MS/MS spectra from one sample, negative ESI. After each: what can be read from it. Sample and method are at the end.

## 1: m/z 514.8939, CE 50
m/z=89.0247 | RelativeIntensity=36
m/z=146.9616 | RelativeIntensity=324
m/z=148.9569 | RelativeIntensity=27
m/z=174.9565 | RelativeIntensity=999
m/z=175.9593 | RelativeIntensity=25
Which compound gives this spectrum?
Likely inorganic or metal-containing ion.

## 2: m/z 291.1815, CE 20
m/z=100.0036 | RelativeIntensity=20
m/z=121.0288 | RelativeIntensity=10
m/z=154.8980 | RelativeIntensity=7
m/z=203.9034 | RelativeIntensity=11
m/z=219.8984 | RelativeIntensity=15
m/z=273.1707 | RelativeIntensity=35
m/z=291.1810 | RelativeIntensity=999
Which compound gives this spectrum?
Neutral losses: H2O to 273.1707. Main product ions: 273.1707 C14H25O5-, 121.0288 C7H5O2-. Composition C14H27O6-; not identified further.

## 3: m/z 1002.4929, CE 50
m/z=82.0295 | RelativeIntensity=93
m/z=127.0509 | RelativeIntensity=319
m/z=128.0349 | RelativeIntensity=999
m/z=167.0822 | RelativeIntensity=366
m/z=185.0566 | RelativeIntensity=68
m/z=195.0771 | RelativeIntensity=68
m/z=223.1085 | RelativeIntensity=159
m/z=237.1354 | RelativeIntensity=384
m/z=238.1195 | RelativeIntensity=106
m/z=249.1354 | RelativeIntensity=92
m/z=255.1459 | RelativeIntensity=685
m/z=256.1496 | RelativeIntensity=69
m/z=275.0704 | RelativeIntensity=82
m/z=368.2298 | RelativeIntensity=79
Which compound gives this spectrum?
Small ions: 167.0822 C8H11N2O2-, 128.0349 C5H6NO3-, 127.0509 C5H7N2O2-. Formula: undetermined. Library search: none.

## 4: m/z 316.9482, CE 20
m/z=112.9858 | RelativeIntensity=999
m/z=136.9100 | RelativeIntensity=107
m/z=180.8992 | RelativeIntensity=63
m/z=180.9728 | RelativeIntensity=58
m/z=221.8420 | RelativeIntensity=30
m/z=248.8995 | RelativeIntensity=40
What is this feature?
Likely inorganic or metal-containing ion.

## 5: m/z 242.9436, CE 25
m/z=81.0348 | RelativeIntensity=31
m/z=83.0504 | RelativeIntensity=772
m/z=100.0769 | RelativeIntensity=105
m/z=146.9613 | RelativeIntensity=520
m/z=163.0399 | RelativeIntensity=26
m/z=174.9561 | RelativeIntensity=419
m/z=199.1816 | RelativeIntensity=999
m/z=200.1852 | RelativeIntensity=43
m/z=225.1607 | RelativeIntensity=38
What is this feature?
Formula: undetermined. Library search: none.

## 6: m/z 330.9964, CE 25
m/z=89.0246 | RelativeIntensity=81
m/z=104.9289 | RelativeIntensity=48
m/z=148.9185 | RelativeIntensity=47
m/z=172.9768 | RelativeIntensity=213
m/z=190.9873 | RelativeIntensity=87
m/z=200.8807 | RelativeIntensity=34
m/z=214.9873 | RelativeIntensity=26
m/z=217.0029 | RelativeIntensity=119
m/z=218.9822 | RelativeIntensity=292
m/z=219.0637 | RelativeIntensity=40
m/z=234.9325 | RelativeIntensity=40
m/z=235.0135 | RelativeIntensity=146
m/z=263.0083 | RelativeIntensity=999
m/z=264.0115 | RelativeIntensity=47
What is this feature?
Likely inorganic or metal-containing ion. A better scan would help confirm this.

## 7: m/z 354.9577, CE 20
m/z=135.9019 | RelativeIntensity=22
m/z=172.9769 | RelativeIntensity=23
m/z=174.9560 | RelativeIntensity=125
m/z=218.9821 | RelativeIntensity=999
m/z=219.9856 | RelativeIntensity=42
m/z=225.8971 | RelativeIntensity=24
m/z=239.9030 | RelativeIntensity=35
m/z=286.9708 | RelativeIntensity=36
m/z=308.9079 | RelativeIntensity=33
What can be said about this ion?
Likely inorganic or metal-containing ion.

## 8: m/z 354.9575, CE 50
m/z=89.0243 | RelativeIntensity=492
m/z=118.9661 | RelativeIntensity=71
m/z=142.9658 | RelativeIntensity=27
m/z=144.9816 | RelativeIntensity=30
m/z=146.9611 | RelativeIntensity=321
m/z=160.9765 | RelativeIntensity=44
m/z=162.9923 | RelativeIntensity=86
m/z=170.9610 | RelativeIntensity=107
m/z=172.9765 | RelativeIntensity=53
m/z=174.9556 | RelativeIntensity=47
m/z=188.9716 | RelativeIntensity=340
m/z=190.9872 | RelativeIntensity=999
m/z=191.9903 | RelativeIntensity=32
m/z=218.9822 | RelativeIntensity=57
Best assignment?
Likely inorganic or metal-containing ion.

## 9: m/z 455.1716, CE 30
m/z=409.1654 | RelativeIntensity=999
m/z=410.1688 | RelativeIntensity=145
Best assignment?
Neutral losses: CH2O2 to 409.1654. Composition C25H27O8-; not identified further.

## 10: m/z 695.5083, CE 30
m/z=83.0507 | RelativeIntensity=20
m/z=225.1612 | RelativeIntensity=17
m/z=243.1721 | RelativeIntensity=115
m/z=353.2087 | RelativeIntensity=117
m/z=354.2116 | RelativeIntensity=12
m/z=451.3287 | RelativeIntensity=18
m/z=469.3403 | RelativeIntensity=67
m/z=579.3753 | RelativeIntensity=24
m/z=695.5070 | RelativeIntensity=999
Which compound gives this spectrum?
Fragments: 579.3753 C30H51N4O7-, 451.3287 C24H43N4O4-, 225.1612 C12H21N2O2-, 83.0507 C5H7O-. [M-H]- of C36H68N6O7; a weak lead is NCCCCCC(=O)NCCCCCC(=O)NCCCCCC(=O)NCCCCCC(=O)NCCCCCC(=O)NCCCCCC(=O)O or something close to it.
Ranked candidates for C36H68N6O7 [M-H]-: 13% NCCCCCCNC(=O)CCCCC(=O)NCCCCCCNC(=O)CCCCC(=O)NCCCCCCNC(=O)CCCCC(=O)O | 4% NCCCCCC(=O)NCCCCCC(=O)NCCCCCC(=O)NCCCCCC(=O)NCCCCCC(=O)NCCCCCC(=O)O | 83% other

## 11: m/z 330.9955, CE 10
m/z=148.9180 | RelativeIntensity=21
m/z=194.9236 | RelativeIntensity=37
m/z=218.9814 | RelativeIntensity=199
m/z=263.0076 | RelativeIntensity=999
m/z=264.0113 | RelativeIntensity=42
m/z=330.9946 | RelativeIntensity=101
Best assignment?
Likely inorganic or metal-containing ion. A better scan would help confirm this.

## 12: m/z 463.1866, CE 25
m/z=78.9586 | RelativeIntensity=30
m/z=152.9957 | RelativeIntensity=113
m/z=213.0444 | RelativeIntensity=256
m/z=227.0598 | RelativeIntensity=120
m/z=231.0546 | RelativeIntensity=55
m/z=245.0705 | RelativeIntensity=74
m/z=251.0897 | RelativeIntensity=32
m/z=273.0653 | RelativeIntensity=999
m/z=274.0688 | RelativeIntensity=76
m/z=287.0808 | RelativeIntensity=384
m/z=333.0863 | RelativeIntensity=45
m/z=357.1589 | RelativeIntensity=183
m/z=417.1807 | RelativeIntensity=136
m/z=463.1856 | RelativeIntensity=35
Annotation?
Neutral losses: CH2O2 to 417.1807. Candidate ion formulas, none certain: C18H31N4O8S- (90% of fragment height). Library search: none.

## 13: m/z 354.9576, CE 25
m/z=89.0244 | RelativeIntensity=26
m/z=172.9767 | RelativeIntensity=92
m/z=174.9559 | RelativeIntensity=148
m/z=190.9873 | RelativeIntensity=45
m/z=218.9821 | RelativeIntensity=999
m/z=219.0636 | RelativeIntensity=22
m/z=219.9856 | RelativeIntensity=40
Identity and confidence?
Likely inorganic or metal-containing ion.

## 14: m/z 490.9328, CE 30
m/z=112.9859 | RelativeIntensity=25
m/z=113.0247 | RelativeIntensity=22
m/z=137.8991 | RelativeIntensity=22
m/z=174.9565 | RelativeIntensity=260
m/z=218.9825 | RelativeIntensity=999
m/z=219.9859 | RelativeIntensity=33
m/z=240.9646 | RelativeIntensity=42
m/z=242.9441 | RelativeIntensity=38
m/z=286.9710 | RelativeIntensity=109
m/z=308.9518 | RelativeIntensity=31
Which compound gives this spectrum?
Likely inorganic or metal-containing ion.

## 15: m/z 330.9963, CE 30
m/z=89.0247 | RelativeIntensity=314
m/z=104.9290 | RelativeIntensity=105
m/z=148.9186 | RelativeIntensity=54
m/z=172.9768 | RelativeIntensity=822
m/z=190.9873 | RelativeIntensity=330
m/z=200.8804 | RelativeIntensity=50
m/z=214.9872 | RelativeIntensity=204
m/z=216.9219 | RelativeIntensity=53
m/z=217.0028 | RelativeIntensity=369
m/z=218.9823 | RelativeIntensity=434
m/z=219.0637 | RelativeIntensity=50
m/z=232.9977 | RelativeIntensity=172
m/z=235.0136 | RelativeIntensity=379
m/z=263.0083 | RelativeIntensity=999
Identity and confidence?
Likely inorganic or metal-containing ion. A better scan would help confirm this.

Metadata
Organism listed for the study: Homo sapiens
Data set: Recurrent unidentified spectra of human plasma (consensus spectra)
